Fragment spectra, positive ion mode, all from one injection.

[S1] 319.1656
319.1650|12 "precursor"
260.0892|7
241.1460|2
229.0758|2
176.0702|11 "C10H10NO2+"
171.0656|2
144.1037|6
131.0680|8
130.0650|100 "C9H8N+"
85.0292|27 "C4H5O2+"
Annotation: Tentatively C[N+](C)(C)CC(CC(=O)[O-])OC(=O)Cc1c[nH]c2ccccc12 (C17H22N2O4, [M+H]+). Likely class: Indoles and derivatives. RT 2.9 min.
Structure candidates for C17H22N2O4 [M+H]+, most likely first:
  C[N+](C)(C)CC(CC(=O)[O-])OC(=O)Cc1c[nH]c2ccccc12 63%
  something else 37%

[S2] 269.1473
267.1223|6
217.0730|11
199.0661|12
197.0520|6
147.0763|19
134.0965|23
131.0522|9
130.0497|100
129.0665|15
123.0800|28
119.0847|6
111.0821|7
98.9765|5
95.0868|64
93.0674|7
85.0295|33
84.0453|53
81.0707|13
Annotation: Low-mass fragments fit 147.0763 C5H11N2O3+, 130.0497 C5H8NO3+, 129.0665 C5H9N2O2+. RT 3.1 min.

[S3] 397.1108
337.1027|10
263.1133|8 "C11H19O7+"
261.1030|9
259.0862|12
235.1211|25
224.1264|11
223.0939|53 "C10H16NaO4+"
222.0849|13
221.0785|100 "C10H14NaO4+"
182.1167|27
169.1224|34 "C10H17O2+"
168.0645|9
163.0760|11 "C10H11O2+"
141.1278|10 "C9H17O+"
141.0168|9 "C4H6NaO4+"
119.0867|9
109.1013|8 "C8H13+"
100.0760|10
Annotation: Tentative composition C16H22NaO10+. RT 3.2 min.

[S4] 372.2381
372.2377|100 "precursor"
295.1521|13
213.0791|9
169.1229|13 "C10H17O2+"
151.1114|40 "C10H15O+"
149.0603|13 "C9H9O2+"
144.1029|19 "C7H14NO2+"
133.1015|48 "C10H13+"
130.0650|17 "C9H8N+"
125.0962|19 "C8H13O+"
123.1164|22 "C9H15+"
121.1005|8 "C9H13+"
109.1023|16 "C8H13+"
107.0855|18 "C8H11+"
105.0706|11 "C8H9+"
93.0702|9 "C7H9+"
85.0281|17 "C4H5O2+"
81.0714|19
Annotation: C19H34NO6+; most likely C19H33NO6 as [M+H]+. No structure assigned. RT 3.4 min.

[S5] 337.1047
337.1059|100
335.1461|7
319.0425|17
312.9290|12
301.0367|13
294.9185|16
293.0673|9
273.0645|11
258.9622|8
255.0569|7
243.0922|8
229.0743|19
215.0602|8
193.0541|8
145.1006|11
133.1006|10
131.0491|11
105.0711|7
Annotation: Tentative composition C18H18NaO5+. Another ion of the same compound would help confirm this. RT 3.3 min.

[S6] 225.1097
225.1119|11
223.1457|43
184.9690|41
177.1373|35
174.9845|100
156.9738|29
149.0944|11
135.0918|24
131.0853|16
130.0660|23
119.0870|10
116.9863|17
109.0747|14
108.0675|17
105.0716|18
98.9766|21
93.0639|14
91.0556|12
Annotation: Tentative composition C10H18NaO4+. This scan alone may not settle the call. Some main peaks are unassigned, so the spectrum may be mixed. RT 2.9 min.

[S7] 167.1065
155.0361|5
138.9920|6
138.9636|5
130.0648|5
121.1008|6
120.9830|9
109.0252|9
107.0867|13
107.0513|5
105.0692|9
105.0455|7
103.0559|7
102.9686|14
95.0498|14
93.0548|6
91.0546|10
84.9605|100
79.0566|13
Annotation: C10H15O2+; most likely C10H14O2 as [M+H]+. No structure assigned. Some main peaks are unassigned, so the spectrum may be mixed. RT 2.9 min.

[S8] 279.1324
279.1312|25 "precursor"
249.0660|13
235.9489|12
231.0508|17
213.0412|12
183.1029|19
165.0915|35 "C10H13O2+"
151.0480|12 "C5H8N2NaO2+"
147.0813|42 "C10H11O+"
138.1016|15
137.0959|100 "C9H13O+"
120.0850|12
119.0852|87 "C9H11+"
110.0719|13
109.1027|24
95.0861|29 "C7H11+"
93.0700|22 "C7H9+"
91.0549|29 "C7H7+"
Annotation: C12H20N2NaO4+; most likely C12H20N2O4 as [M+Na]+. No structure assigned. Likely class: Carboxylic acids and derivatives. This scan alone may not settle the call. RT 3.0 min.
Structure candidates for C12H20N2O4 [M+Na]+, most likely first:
  5-amino-2-(hept-2-enoylamino)-5-oxopentanoic acid, CCCCC=CC(=O)NC(CCC(N)=O)C(=O)O (in silico) 10%
  N(2)-[(2E)-3-methylhex-2-enoyl]-glutamine, CCCC(C)=CC(=O)NC(CCC(N)=O)C(=O)O 3%
  something else 87%

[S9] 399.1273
399.1273|100 "precursor"
377.1477|8
356.1225|12 "C16H19N3NaO5+ (HNCO lost)"
349.0776|6
335.0690|10
279.0847|18
267.0644|6
261.0674|6
259.0828|6 "C12H11N4O3+"
243.0896|18 "C15H12N2Na+"
227.0826|13
226.1153|7
225.1093|46
221.0788|14 "C10H14NaO4+"
207.0595|6 "C4H12N2NaO6+"
199.0861|6 "C12H11N2O+"
149.0955|9 "C10H13O+"
130.0650|8 "C9H8N+"
Annotation: Tentative composition C17H20N4NaO6+. Likely class: Pteridines and derivatives. RT 2.8 min.

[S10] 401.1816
247.0506|11
223.1423|23
223.0951|23
207.1382|85 "C13H19O2+"
189.1254|37
163.0751|18 "C10H11O2+"
161.1318|26 "C12H17+"
151.0759|21 "C9H11O2+"
149.0965|100 "C10H13O+"
147.1161|19 "C11H15+"
135.1176|31 "C10H15+"
123.0808|89 "C8H11O+"
121.1023|15 "C9H13+"
119.0851|27 "C9H11+"
113.0619|11
105.0716|15
95.0857|81 "C7H11+"
85.0652|12 "C5H9O+"
Annotation: C19H29O9+; most likely C19H28O9 as [M+H]+. No structure assigned. RT 2.7 min.

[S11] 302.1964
302.1972|91 "precursor"
275.0807|8
243.1220|15 "C12H19O5+ (C3H9N lost)"
231.0914|9
225.1115|5
170.0601|9
159.0919|46
145.0515|7
144.1028|21 "C7H14NO2+"
132.0809|15 "C9H10N+"
130.0647|16 "C9H8N+"
125.0698|5
99.0810|98 "C6H11O+"
95.0880|5
85.0294|20 "C4H5O2+"
82.0734|9
81.0709|100 "C6H9+"
79.0542|6 "C6H7+"
Annotation: Tentative composition C15H28NO5+. This scan alone may not settle the call. RT 2.7 min.

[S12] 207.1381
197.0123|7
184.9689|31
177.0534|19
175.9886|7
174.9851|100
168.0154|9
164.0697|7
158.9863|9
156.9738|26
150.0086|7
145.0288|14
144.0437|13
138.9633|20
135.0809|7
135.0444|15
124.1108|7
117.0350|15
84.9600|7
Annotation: Tentative composition C13H19O2+. Some main peaks are unassigned, so the spectrum may be mixed. RT 2.7 min.

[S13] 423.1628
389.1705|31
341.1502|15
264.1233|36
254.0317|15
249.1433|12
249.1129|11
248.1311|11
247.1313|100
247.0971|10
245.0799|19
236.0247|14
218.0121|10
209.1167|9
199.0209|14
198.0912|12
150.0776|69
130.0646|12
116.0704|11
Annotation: The ion is C19H28NaO9+. Another ion of the same compound would help confirm this. Some main peaks are unassigned, so the spectrum may be mixed. RT 2.6 min.

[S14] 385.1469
385.1461|27 "precursor"
364.9097|6
338.2100|7
299.0761|9
273.0602|6 "C11H13O8+"
217.0378|7
210.1163|11
209.1149|100 "C10H18NaO3+"
207.0973|11
207.0788|7
199.0217|10 "C6H8NaO6+"
191.1077|6 "C12H15O2+"
181.0173|9
177.0537|29
175.1142|7
147.1163|8 "C11H15+"
133.0650|7 "C9H9O+"
130.0668|6
Annotation: Tentative composition C16H26NaO9+. RT 2.6 min.

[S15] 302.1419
189.0911|39 "C12H13O2+"
179.1053|15
162.0996|14
161.0961|100 "C11H13O+"
147.0804|71 "C10H11O+"
145.0618|18
144.0999|33
143.0857|30 "C11H11+"
133.1001|38
131.0868|11
129.0694|18 "C10H9+"
119.0856|79 "C9H11+"
117.0712|20
107.0502|12 "C7H7O+"
105.0706|36 "C8H9+"
99.0803|14 "C6H11O+"
91.0548|24 "C7H7+"
85.0289|86 "C4H5O2+"
Annotation: Tentative composition C14H24NO4S+. RT 3.3 min.

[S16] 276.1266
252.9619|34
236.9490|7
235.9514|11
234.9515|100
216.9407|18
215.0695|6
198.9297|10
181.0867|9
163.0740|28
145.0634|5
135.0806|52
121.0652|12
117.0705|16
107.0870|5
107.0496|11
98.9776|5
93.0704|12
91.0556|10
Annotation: Low-mass fragments fit 117.0705 C9H9+, 93.0704 C7H9+. RT 2.8 min.

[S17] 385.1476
263.1266|44 "C13H20NaO4+"
245.1184|16 "C15H17O3+"
229.0744|10
209.1138|69
204.1139|15
203.1088|35
191.1407|21 "C11H20NaO+"
173.1299|10
149.1334|24 "C11H17+"
138.0983|10
137.0958|81 "C9H13O+"
135.0790|17 "C7H12NaO+"
134.1034|15
133.1016|100 "C10H13+"
125.0961|24 "C8H13O+"
121.1003|10
107.0859|13 "C8H11+"
97.1004|15 "C7H13+"
Annotation: Tentative composition C16H26NaO9+. RT 3.4 min.

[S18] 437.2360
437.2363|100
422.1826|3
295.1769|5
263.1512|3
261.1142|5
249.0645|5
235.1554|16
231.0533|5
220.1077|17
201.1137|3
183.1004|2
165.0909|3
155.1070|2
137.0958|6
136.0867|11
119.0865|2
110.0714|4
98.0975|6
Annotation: Low-mass fragments fit 155.1070 C9H15O2+, 136.0867 C7H10N3+, 110.0714 C5H8N3+. RT 3.0 min.

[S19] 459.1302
359.0674|6
349.0833|7
328.0873|7 "C15H14N5O2S+"
327.0879|42 "C11H15N6O4S+"
301.0977|5 "C11H17N4O4S+"
299.0785|7
297.0645|5
281.1361|5 "C11H17N6O3+"
273.0656|18 "C9H13N4O4S+"
259.0852|14 "C8H19O7S+"
255.0912|6 "C10H15N4O2S+"
255.0570|7 "C5H11N4O8+"
241.0776|5 "C5H13N4O7+"
209.0285|9
208.0285|92
183.0508|7
182.0492|100
151.0774|5
Annotation: [M+H]+ of C16H22N6O8S, probably CSc1nc(NC(=O)NC(C(=O)O)C(C)O)c2ncn(C3OC(CO)C(O)C3O)c2n1. Likely class: Purine nucleosides. RT 2.8 min.
Structure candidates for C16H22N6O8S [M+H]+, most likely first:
  CSc1nc(NC(=O)NC(C(=O)O)C(C)O)c2ncn(C3OC(CO)C(O)C3O)c2n1 70%
  something else 30%

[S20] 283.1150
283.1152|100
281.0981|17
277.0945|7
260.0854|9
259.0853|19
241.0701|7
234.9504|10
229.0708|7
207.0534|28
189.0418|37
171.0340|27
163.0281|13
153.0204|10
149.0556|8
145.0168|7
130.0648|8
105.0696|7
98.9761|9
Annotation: Low-mass fragments fit 130.0648 C9H8N+, 105.0696 C8H9+. RT 2.8 min.

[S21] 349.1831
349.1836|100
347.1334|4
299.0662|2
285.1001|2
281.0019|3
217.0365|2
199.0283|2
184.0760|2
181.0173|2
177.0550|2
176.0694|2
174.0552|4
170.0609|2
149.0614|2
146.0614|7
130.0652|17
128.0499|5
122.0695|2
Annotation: Tentative composition C14H30NaO8+. Another ion of the same compound would help confirm this. RT 2.6 min.

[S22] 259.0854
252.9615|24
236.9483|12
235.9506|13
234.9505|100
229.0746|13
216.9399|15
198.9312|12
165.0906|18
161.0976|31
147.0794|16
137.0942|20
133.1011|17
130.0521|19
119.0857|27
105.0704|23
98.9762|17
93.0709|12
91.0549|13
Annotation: Mass differences fit CH2O to 229.0746. Low-mass fragments fit 119.0857 C9H11+, 105.0704 C8H9+, 91.0549 C7H7+. RT 2.9 min.

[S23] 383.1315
383.1365|12
209.1131|11
207.0986|68 "C10H16NaO3+"
189.0910|15 "C12H13O2+"
165.0909|35 "C10H13O2+"
161.0968|14 "C11H13O+"
147.0802|100 "C10H11O+"
145.0497|19 "C6H9O4+"
144.1002|13
137.0967|43 "C9H13O+"
129.0696|13 "C10H9+"
121.0651|15 "C8H9O+"
119.0847|62 "C9H11+"
105.0713|17
95.0860|15 "C7H11+"
91.0528|15
85.0290|20 "C4H5O2+"
79.0564|12
Annotation: Tentative composition C16H24NaO9+. RT 3.2 min.

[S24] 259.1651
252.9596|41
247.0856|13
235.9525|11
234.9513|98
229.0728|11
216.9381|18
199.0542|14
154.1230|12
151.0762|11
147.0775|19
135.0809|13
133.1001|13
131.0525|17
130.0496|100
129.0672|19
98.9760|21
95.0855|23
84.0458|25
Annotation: [M+H]+ of C12H22N2O4; probably Gln-C7:0, CCCCCCC(=O)NC(CCC(N)=O)C(=O)O or a near isomer. RT 3.3 min.

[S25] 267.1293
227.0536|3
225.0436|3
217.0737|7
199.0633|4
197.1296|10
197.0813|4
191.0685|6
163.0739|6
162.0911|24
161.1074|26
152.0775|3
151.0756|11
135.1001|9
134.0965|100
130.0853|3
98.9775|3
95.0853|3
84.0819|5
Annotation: Low-mass fragments fit 161.1074 C10H13N2+, 134.0965 C9H12N+. RT 3.3 min.

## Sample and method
Sample origin: Homo sapiens
MS platform: impact
Preparation in this study: C18 reversed-phase UHPLC on a Bruker Maxis Impact, positive polarity LC-MS/MS. Solvent blanks, standard mixes and swab blanks run alongside samples.
Method: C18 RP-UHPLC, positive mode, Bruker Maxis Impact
Material: Urine
Clinical group: non-type 1 diabetes
Data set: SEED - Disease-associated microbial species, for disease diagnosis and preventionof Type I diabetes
Keywords: SEED Grants, GNPS, Metabolomics, Type 1 Diabetes
